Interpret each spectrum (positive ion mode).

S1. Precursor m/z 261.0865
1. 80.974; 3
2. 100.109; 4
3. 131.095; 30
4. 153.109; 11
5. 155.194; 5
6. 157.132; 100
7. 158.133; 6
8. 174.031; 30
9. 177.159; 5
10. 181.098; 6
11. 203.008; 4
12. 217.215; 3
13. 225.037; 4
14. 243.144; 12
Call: Likely 4-(2-Hydroxyethyl)-1-piperazineethanesulfonic acid, O=S(=O)(O)CCN1CCN(CCO)CC1 (C8H18N2O4S, [M+Na]+). Class: Diazinanes. This scan alone may not settle the call. Eluted at 111 s.
Assigned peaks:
- 157.132: C8H17N2O+
Candidates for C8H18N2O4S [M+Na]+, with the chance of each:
- 4-(2-Hydroxyethyl)-1-piperazineethanesulfonic acid, O=S(=O)(O)CCN1CCN(CCO)CC1, p=0.88
- not listed, p=0.12

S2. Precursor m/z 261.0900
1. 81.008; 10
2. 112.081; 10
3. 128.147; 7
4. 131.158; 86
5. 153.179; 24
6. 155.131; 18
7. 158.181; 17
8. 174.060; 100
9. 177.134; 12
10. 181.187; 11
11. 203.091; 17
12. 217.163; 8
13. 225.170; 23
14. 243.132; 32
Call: Best ion formula, uncertain: C8H18N2NaO4S+. This scan alone may not settle the call. Some main peaks are unassigned, so the spectrum may be mixed. Eluted at 112 s.

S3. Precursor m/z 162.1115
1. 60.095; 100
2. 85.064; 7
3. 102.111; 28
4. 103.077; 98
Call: Best ion formula, uncertain: C7H16NO3+. This scan alone may not settle the call. Eluted at 112 s.

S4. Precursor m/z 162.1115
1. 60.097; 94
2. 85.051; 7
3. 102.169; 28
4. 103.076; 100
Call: Best ion formula, uncertain: C7H16NO3+. This scan alone may not settle the call. Some main peaks are unassigned, so the spectrum may be mixed. Eluted at 113 s.

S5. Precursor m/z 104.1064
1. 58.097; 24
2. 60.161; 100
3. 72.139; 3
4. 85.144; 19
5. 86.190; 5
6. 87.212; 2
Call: The ion is C5H14NO+. This scan alone may not settle the call. Some main peaks are unassigned, so the spectrum may be mixed. Eluted at 113 s.

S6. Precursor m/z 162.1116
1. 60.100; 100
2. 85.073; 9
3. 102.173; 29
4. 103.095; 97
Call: Best ion formula, uncertain: C7H16NO3+. This scan alone may not settle the call. Some main peaks are unassigned, so the spectrum may be mixed. Eluted at 114 s.

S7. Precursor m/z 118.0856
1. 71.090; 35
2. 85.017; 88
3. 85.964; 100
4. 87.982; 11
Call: Best ion formula, uncertain: C5H12NO2+. This scan alone may not settle the call. Some main peaks are unassigned, so the spectrum may be mixed. Eluted at 114 s.

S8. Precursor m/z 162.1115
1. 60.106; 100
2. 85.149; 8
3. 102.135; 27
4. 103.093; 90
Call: Best ion formula, uncertain: C7H16NO3+. This scan alone may not settle the call. Some main peaks are unassigned, so the spectrum may be mixed. Eluted at 116 s.

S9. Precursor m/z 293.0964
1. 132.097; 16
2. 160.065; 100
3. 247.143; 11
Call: Best ion formula, uncertain: C10H17N2O8+. This scan alone may not settle the call. Some main peaks are unassigned, so the spectrum may be mixed. Eluted at 120 s.

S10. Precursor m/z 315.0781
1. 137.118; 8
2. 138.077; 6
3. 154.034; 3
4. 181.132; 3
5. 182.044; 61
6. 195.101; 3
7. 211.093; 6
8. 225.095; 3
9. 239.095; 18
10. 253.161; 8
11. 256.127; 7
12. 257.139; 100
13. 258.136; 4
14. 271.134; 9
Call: Best ion formula, uncertain: C10H16N2NaO8+. This scan alone may not settle the call. Some main peaks are unassigned, so the spectrum may be mixed. Eluted at 122 s.

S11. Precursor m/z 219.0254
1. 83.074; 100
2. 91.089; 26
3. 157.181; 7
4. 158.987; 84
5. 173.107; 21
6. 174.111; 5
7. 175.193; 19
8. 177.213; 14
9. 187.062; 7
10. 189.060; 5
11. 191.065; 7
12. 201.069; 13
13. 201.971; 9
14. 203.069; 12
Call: Reads as inorganic or metal-containing ion. This scan alone may not settle the call. Eluted at 123 s.

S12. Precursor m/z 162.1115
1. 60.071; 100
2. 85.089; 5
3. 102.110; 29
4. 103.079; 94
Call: Best ion formula, uncertain: C7H16NO3+. This scan alone may not settle the call. Some main peaks are unassigned, so the spectrum may be mixed. Eluted at 129 s.

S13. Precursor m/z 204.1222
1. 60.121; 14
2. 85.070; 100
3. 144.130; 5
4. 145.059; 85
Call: Best ion formula, uncertain: C9H18NO4+. This scan alone may not settle the call. Some main peaks are unassigned, so the spectrum may be mixed. Eluted at 137 s.

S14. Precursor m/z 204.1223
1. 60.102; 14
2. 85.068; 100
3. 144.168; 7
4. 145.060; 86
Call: The ion is C9H18NO4+. This scan alone may not settle the call. Some main peaks are unassigned, so the spectrum may be mixed. Eluted at 137 s.

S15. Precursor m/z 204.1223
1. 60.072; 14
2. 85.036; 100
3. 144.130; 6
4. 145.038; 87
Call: The ion is C9H18NO4+. This scan alone may not settle the call. Eluted at 138 s.

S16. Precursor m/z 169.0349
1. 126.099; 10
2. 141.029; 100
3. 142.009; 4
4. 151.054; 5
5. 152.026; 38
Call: Best ion formula, uncertain: C5H5N4O3+. This scan alone may not settle the call. Eluted at 182 s.

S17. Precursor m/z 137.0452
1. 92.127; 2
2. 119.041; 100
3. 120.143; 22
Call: Best ion formula, uncertain: C5H5N4O+. This scan alone may not settle the call. Some main peaks are unassigned, so the spectrum may be mixed. Eluted at 214 s.

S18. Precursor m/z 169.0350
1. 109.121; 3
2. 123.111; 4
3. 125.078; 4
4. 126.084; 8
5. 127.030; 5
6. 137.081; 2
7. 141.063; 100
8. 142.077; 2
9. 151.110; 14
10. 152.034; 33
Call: Best ion formula, uncertain: C5H5N4O3+. This scan alone may not settle the call. Some main peaks are unassigned, so the spectrum may be mixed. Eluted at 219 s.

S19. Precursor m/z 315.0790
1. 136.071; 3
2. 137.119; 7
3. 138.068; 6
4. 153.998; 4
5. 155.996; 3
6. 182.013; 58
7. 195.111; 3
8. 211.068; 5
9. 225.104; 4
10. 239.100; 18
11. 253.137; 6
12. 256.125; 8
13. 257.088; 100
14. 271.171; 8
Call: Likely EDTA, O=C(O)CN(CCN(CC(=O)O)CC(=O)O)CC(=O)O (C10H16N2O8, [M+Na]+). This scan alone may not settle the call. Eluted at 267 s.
Assigned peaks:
- 153.998: C2H4NO7+
- 211.068: C7H12N2NaO4+
Candidates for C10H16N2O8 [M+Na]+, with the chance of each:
- EDTA, O=C(O)CN(CCN(CC(=O)O)CC(=O)O)CC(=O)O, p=0.83
- not listed, p=0.17

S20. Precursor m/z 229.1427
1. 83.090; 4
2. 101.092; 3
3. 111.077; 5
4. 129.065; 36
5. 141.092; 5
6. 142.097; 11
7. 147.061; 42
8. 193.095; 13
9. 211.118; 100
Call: Best ion formula, uncertain: C12H21O4+. This scan alone may not settle the call. Some main peaks are unassigned, so the spectrum may be mixed. Eluted at 279 s.

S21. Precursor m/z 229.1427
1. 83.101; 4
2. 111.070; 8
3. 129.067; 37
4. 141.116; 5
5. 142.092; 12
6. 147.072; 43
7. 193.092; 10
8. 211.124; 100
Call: Best ion formula, uncertain: C12H21O4+. This scan alone may not settle the call. Some main peaks are unassigned, so the spectrum may be mixed. Eluted at 308 s.

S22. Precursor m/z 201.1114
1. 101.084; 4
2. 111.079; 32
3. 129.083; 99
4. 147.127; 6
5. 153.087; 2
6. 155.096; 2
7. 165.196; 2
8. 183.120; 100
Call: Best ion formula, uncertain: C10H17O4+. This scan alone may not settle the call. Some main peaks are unassigned, so the spectrum may be mixed. Eluted at 308 s.

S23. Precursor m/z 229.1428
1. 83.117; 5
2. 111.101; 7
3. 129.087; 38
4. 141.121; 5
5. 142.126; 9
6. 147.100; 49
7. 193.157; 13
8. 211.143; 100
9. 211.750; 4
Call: Best ion formula, uncertain: C12H21O4+. This scan alone may not settle the call. Some main peaks are unassigned, so the spectrum may be mixed. Eluted at 346 s.

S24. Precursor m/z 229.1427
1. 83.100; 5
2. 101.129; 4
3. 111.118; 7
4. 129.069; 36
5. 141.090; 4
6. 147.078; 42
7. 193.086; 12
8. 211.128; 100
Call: Best ion formula, uncertain: C12H21O4+. This scan alone may not settle the call. Some main peaks are unassigned, so the spectrum may be mixed. Eluted at 405 s.

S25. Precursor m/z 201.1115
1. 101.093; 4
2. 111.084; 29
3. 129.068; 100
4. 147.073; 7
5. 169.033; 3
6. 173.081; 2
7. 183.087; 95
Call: Best ion formula, uncertain: C10H17O4+. This scan alone may not settle the call. Some main peaks are unassigned, so the spectrum may be mixed. Eluted at 405 s.

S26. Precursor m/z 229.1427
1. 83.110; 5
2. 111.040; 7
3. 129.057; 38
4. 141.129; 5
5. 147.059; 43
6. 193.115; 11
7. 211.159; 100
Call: The ion is C12H21O4+. This scan alone may not settle the call. Some main peaks are unassigned, so the spectrum may be mixed. Eluted at 437 s.

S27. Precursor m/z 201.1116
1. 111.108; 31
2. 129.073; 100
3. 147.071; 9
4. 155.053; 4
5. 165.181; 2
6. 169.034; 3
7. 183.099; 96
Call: Best ion formula, uncertain: C10H17O4+. This scan alone may not settle the call. Some main peaks are unassigned, so the spectrum may be mixed. Eluted at 458 s.

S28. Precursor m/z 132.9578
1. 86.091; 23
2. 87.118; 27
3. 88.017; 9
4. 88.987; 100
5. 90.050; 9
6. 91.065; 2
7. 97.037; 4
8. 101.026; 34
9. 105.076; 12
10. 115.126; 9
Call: Reads as inorganic or metal-containing ion. This scan alone may not settle the call. Eluted at 462 s.

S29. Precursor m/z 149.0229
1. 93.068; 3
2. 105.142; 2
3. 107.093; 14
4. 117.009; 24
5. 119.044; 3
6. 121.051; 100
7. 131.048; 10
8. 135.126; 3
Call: Best ion formula, uncertain: C8H5O3+. This scan alone may not settle the call. Some main peaks are unassigned, so the spectrum may be mixed. Eluted at 468 s.

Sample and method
MS platform: LTQ Orbitrap Velos (Thermo Scientific)
Run type: pooled QC
Project: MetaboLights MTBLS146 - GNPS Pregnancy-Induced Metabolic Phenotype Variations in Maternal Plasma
